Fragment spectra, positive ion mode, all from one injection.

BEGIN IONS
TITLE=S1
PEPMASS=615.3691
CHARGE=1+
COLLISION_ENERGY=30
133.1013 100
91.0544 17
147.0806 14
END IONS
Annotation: Tentative formulas, best first: C39H51O6+ (score 0.88, explains 100%). The first would be C39H50O6 as [M+H]+. Assuming C39H51O6+: assigned ions: 147.0806 C10H11O+, 133.1013 C10H13+, 91.0544 C7H7+. Retention time: 229 s.

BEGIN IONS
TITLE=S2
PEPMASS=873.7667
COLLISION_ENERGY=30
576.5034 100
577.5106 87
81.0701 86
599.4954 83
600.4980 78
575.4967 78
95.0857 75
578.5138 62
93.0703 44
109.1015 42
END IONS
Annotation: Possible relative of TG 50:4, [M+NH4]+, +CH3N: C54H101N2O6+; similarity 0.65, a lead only. Low-mass fragments fit 109.1015 C8H13+, 95.0857 C7H11+, 93.0703 C7H9+, 81.0701 C6H9+. Retention time: 581 s.

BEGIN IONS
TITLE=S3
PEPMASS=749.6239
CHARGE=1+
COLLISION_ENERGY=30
151.0755 100 C9H11O2+
749.6230 97 C53H81O2+ precursor
95.0856 47 C7H11+
81.0700 41 C6H9+
109.1013 38 C8H13+
149.1327 24 C11H17+
121.1013 23 C9H13+
123.1169 22 C9H15+
135.1169 21 C10H15+
107.0856 21 C8H11+
END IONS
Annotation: Tentative composition C53H81O2+. Class: Prenol lipids. (p = 0.76). Retention time: 556 s.
Chance of each structure for C53H80O2 [M+H]+: Plastoquinone, CC(C)=CCCC(C)=CCCC(C)=CCCC(C)=CCCC(C)=CCCC(C)=CCCC(C)=CCCC(C)=CCCC(C)=CCC1=CC(=O)C(C)=C(C)C1=O 23%; CC(C)=CCCC(C)=CCCC(C)=CCCC(C)=CCCC(C)=CCCC=C(C)CCC(C)=CCCC(C)=CCCC(C)=CCC1=CC(=O)C(C)=C(C)C1=O 4%; none of these 73%

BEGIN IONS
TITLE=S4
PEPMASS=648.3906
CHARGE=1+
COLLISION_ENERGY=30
133.1013 100 C10H13+
147.0806 53 C10H11O+
91.0544 13 C7H7+
335.1859 12 C19H27O5+
153.0912 12 C9H13O2+
171.1017 8 C9H15O3+
END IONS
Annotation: Tentative composition C39H54NO7+. (p = 0.55). Retention time: 206 s.

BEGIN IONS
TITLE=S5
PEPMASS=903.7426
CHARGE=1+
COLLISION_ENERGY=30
903.7420 100 C57H100NaO6+ precursor
619.4738 4
625.5169 3 C39H70NaO4+
603.5321 3 C37H72NaO4+
81.0701 2 C6H9+
95.0857 2 C7H11+
623.5059 2 C41H67O4+
597.4895 2 C39H65O4+
601.5193 1
93.0702 1 C7H9+
END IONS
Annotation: Ion formula C57H100NaO6+; adduct and structure open. Class: Glycerolipids. (p = 0.99). Retention time: 611 s.

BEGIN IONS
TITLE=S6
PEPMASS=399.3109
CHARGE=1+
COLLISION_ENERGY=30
117.0548 100 C5H9O3+
339.2898 39 C21H39O3+
83.0857 9 C6H11+
95.0858 8 C7H11+
97.1014 7 C7H13+
265.2535 7 C18H33O+
381.3002 7 C23H41O4+
81.0700 6 C6H9+
121.1014 5 C9H13+
135.1169 5 C10H15+
END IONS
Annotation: Tentative composition C23H43O5+. Retention time: 191 s.

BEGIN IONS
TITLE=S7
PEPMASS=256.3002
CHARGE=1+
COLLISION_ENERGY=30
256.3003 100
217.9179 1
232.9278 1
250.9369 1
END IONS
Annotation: Tentative composition C17H38N+. Retention time: 65 s.

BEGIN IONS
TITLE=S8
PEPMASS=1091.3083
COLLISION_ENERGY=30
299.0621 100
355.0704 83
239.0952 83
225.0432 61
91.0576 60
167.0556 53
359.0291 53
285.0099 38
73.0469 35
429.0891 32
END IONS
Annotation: Reads as siloxane background ion. (p = 0.95). Retention time: 724 s.

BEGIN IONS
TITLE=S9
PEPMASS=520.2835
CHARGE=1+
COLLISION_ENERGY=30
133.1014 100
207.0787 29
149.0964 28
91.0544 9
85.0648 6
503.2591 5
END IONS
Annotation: Tentative formulas, best first: C28H43NO6P+ (score 0.40, explains 92%); C29H43ClNO5+ (score 0.14, explains 92%). Low-mass fragments fit 149.0964 C10H13O+, 133.1014 C10H13+, 91.0544 C7H7+, 85.0648 C5H9O+. Retention time: 163 s.

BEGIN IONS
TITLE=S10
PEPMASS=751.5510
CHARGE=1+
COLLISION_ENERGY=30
133.1012 100 C10H13+
91.0544 19 C7H7+
END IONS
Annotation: Tentative composition C47H75O7+. This ion alone may not settle the call. (p = 0.64). Retention time: 373 s.

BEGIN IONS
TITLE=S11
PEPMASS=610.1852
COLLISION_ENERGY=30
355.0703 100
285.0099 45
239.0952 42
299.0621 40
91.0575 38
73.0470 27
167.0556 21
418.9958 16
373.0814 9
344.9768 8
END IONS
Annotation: Reads as siloxane background ion. (p = 0.95). Retention time: 339 s.

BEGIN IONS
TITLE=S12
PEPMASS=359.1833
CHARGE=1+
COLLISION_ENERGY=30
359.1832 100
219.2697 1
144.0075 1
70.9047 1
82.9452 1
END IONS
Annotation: Ion formula C19H28NaO5+; adduct and structure open. This ion alone may not settle the call. Retention time: 43 s.

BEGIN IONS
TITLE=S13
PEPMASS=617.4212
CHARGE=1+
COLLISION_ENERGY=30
221.1538 100 C14H21O2+
165.0925 48
83.0860 30 C6H11+
219.1604 29 C11H23O4+
617.4211 26 C40H57O5+ precursor
171.1178 23 C13H15+
145.1014 20 C11H13+
119.0855 20 C9H11+
203.1424 20 C14H19O+
253.0380 18
END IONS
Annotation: Tentative composition C40H57O5+. A better scan would help confirm this. (p = 0.87). Retention time: 149 s.

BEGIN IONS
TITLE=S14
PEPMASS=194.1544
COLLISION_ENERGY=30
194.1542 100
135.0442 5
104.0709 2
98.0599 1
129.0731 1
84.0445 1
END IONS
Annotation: Tentative composition C12H20NO+. The call may need more than this one scan. Retention time: 147 s.

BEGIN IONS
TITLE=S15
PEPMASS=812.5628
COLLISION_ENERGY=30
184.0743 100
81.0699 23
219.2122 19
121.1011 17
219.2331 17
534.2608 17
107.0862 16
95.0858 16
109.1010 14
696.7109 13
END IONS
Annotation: Low-mass fragments fit 121.1011 C9H13+, 109.1010 C8H13+, 107.0862 C8H11+, 95.0858 C7H11+, 81.0699 C6H9+. Retention time: 436 s.

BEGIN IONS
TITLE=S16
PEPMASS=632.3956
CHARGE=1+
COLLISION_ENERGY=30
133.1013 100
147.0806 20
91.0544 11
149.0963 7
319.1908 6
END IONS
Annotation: Tentative formulas, best first: C39H54NO6+ (score 0.87, explains 93%). Assuming C39H54NO6+: fragments: 319.1908 C19H27O4+, 149.0963 C10H13O+, 147.0806 C10H11O+, 133.1013 C10H13+, 91.0544 C7H7+. Retention time: 228 s.

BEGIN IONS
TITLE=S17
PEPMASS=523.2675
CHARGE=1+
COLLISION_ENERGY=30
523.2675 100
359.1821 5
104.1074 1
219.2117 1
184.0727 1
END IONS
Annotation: Tentative composition C29H40NaO7+. A better scan would help confirm this. Retention time: 94 s.

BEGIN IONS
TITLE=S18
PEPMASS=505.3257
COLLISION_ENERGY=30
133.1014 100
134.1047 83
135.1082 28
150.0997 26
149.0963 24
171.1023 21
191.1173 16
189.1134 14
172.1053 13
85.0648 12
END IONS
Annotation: Low-mass fragments fit 171.1023 C9H15O3+, 149.0963 C10H13O+, 133.1014 C10H13+, 85.0648 C5H9O+. Retention time: 114 s.

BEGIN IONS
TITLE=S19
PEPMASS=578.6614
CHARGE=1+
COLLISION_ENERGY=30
578.6608 100 C40H84N+ precursor
298.3481 1 C20H44N+
326.3781 1 C22H48N+
216.8185 1
END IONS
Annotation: Tentative composition C40H84N+. Class: Organonitrogen compounds. (p = 0.89). Retention time: 399 s.

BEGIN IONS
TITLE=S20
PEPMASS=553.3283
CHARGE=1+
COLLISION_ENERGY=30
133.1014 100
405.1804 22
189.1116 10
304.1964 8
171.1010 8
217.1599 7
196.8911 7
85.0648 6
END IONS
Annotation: Low-mass fragments fit 133.1014 C10H13+, 85.0648 C5H9O+. Retention time: 114 s.

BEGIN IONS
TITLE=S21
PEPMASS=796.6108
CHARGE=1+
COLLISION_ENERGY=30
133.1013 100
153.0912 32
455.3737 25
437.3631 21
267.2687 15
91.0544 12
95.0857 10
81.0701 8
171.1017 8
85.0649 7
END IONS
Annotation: Low-mass fragments fit 171.1017 C9H15O3+, 153.0912 C9H13O2+, 133.1013 C10H13+, 95.0857 C7H11+, 91.0544 C7H7+, 85.0649 C5H9O+, 81.0701 C6H9+. Retention time: 361 s.

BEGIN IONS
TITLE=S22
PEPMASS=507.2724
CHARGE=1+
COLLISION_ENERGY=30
507.2725 100 C29H40NaO6+ precursor
359.1826 4 C19H28NaO5+
126.8117 1
218.8884 1
END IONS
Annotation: Ion formula C29H40NaO6+; adduct and structure open. A better scan would help confirm this. (p = 0.93). Retention time: 137 s.
Chance of each structure for C29H40O6 [M+Na]+: CCCc1ccc(C2OC(C(O)CO)C3OC(c4ccc(CCC)cc4)OC(CCC)C3O2)cc1 23%; none of these 77%

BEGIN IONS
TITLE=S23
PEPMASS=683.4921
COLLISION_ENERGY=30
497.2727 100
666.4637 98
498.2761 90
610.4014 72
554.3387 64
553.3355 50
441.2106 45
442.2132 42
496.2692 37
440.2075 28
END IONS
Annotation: No confident match or formula. Retention time: 353 s.

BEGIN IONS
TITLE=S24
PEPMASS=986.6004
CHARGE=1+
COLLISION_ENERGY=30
133.1013 100 C10H13+
149.0963 24 C10H13O+
189.1124 21 C9H17O4+
171.1018 18 C9H15O3+
485.2910 13 C29H41O6+
153.0914 9 C9H13O2+
85.0650 9 C5H9O+
111.0808 8 C7H11O+
337.2013 8 C19H29O5+
91.0544 8 C7H7+ benzyl/tropylium
END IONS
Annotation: Likely CCCc1ccc(C2OC(C(O)CO)C3OC(c4ccc(CCC)cc4)OC(CCC)C3O2)cc1 (C29H40O6, [2M+NH4]+). This ion alone may not settle the call. (p = 0.73). Retention time: 119 s.

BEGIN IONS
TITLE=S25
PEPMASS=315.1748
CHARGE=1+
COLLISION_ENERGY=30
117.0701 100 C9H9+
91.0544 20 C7H7+
END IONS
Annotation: Tentative composition C23H23O+. A better scan would help confirm this. (p = 0.76). Retention time: 92 s.

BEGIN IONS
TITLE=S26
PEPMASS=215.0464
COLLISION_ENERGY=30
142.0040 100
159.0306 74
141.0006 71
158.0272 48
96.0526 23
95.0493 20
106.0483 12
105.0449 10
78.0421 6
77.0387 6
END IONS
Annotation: Low-mass fragments fit 105.0449 C6H5N2+, 95.0493 C6H7O+, 77.0387 C6H5+. The spectrum may be mixed. Retention time: 275 s.

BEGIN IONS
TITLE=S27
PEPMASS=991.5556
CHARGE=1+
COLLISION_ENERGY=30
507.2722 100 C29H40NaO6+
END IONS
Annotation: Tentatively CCCc1ccc(C2OC(C(O)CO)C3OC(c4ccc(CCC)cc4)OC(CCC)C3O2)cc1 (C29H40O6, [2M+Na]+). This ion alone may not settle the call. (p = 0.51). Retention time: 113 s.

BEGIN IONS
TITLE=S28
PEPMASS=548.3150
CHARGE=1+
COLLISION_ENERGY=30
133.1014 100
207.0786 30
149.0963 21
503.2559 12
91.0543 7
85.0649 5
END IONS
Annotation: Tentative formulas, best first: C30H47NO6P+ (score 0.59, explains 97%); C31H47ClNO5+ (score 0.10, explains 97%). The first would be C30H46NO6P as [M+H]+. Assuming C30H47NO6P+: fragment formulas: 503.2559 C28H40O6P+, 207.0786 C8H16O4P+, 149.0963 C10H13O+, 133.1014 C10H13+, 91.0543 C7H7+, 85.0649 C5H9O+. Mass differences fit C2H7N to 503.2559. Retention time: 164 s.

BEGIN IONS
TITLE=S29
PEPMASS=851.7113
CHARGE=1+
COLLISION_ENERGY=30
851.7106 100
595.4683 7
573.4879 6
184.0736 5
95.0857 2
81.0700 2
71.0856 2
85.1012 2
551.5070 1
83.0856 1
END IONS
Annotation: Low-mass fragments fit 95.0857 C7H11+, 85.1012 C6H13+, 83.0856 C6H11+, 81.0700 C6H9+, 71.0856 C5H11+. Retention time: 603 s.

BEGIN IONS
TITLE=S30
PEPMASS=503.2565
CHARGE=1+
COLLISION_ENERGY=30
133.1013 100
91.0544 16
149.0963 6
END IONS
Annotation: Tentative formulas, best first: C28H40O6P+ (score 0.75, explains 100%); C29H40ClO5+ (score 0.13, explains 100%). The first would be C28H39O6P as [M+H]+. Assuming C28H40O6P+: main product ions: 149.0963 C10H13O+, 133.1013 C10H13+, 91.0544 C7H7+. Retention time: 163 s.

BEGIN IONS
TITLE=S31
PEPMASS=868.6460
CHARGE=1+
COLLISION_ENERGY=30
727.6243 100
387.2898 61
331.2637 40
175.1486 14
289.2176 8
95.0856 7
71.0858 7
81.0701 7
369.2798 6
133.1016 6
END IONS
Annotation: Low-mass fragments fit 133.1016 C10H13+, 95.0856 C7H11+, 81.0701 C6H9+, 71.0858 C5H11+. Retention time: 438 s.

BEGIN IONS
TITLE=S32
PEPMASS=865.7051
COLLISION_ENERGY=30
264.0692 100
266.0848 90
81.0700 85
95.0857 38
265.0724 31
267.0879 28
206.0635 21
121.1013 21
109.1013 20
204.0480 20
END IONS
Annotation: Low-mass fragments fit 121.1013 C9H13+, 109.1013 C8H13+, 95.0857 C7H11+, 81.0700 C6H9+. The spectrum may be mixed. Retention time: 508 s.

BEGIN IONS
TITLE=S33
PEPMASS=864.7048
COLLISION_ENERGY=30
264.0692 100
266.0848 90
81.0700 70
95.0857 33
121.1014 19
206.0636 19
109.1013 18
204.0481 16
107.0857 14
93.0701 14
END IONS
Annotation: Low-mass fragments fit 121.1014 C9H13+, 109.1013 C8H13+, 107.0857 C8H11+, 95.0857 C7H11+, 93.0701 C7H9+, 81.0700 C6H9+. The spectrum may be mixed. Retention time: 507 s.

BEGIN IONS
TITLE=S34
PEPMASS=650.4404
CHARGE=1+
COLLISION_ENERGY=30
184.0737 100 C5H15NO4P+
650.4409 11 C33H65NO9P+ precursor
86.0965 7 C5H12N+
124.9999 4 C2H6O4P+
END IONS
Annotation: Tentatively the lipid PC 25:1;O (C33H65NO9P, [M]+). (p = 0.70). Retention time: 135 s.

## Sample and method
Sample origin: Arabidopsis thaliana
MS platform: Thermo Q Exactive HF hybrid Orbitrap
Sample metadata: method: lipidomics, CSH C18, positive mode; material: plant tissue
Title: Arabidopsis Nit1 knockout metabolomics
